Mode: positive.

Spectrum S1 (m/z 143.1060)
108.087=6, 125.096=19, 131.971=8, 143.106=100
Ion C8H15O2+, likely [M+H]+ of C8H14O2; structure open. Estimated probability 0.86. It comes off at 1.3 min.
Possible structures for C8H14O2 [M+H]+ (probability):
  CCCC1CCCC(=O)O1 (32%)
  gamma-Octanolactone, CCCCC1CCC(=O)O1 (3%)
  something else (65%)
Fragment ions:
  143.106: C8H15O2+ precursor
  125.096: C8H13O+ (loss of H2O)

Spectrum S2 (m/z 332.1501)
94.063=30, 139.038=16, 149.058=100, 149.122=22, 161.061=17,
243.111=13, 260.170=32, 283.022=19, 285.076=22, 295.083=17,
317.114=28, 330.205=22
Ion formula probably C18H22NO5+. A better scan would help confirm this. It comes off at 1.3 min.

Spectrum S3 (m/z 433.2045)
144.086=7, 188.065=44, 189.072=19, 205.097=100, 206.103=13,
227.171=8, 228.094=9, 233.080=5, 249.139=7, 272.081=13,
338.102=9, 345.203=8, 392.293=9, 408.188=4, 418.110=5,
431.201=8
Ion formula probably C21H29N4O6+. A better scan would help confirm this. Estimated probability 0.54. It comes off at 1.3 min.
Fragment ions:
  249.139: C17H17N2+
  205.097: C11H13N2O2+
  188.065: C6H10N3O4+

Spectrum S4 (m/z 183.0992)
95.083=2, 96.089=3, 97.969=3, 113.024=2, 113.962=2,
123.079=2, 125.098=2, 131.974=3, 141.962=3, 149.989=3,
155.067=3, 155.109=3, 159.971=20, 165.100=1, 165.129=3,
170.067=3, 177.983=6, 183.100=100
Likely inorganic or metal-containing ion. A better scan would help confirm this. Estimated probability 0.66. It comes off at 1.3 min.

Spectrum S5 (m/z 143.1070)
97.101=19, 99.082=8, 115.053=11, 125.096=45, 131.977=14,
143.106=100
Ion C8H15O2+, likely [M+H]+ of C8H14O2; structure open. A better scan would help confirm this. Estimated probability 0.81. It comes off at 1.3 min.
Possible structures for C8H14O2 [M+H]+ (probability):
  CCCC1CCCC(=O)O1 (19%)
  gamma-Octanolactone, CCCCC1CCC(=O)O1 (9%)
  Octane-2,3-dione, CCCCCC(=O)C(C)=O (3%)
  something else (69%)
Fragment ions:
  143.106: C8H15O2+ precursor
  125.096: C8H13O+ (loss of H2O)
  99.082: C6H11O+ (loss of C2H4O)
  97.101: C7H13+ (loss of CH2O2)

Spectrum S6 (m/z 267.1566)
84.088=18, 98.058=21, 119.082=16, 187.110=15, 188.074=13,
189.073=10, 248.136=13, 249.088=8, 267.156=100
Ion formula probably C15H23O4+. A better scan would help confirm this. It comes off at 1.3 min.

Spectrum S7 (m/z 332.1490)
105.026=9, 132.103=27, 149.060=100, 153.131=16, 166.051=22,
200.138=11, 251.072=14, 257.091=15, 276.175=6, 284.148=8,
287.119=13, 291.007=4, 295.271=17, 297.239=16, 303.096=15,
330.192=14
Ion formula probably C18H22NO5+. Estimated probability 0.84. It comes off at 1.3 min.
Fragment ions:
  166.051: C8H8NO3+
  149.060: C9H9O2+
  132.103: C6H14NO2+

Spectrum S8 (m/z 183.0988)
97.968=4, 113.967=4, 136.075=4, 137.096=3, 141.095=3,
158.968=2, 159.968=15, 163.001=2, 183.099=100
Likely inorganic or metal-containing ion. Estimated probability 0.80. It comes off at 1.3 min.

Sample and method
Organism: Homo sapiens
MS platform: maXis
Study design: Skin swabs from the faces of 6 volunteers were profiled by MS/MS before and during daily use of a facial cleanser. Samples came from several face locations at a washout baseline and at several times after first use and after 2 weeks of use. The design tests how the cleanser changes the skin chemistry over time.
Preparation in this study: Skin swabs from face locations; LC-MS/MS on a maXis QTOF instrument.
Treatment: Colgate facial cleanser
Time: day 1, 8 hours after first use
Material: facial skin swab
Study: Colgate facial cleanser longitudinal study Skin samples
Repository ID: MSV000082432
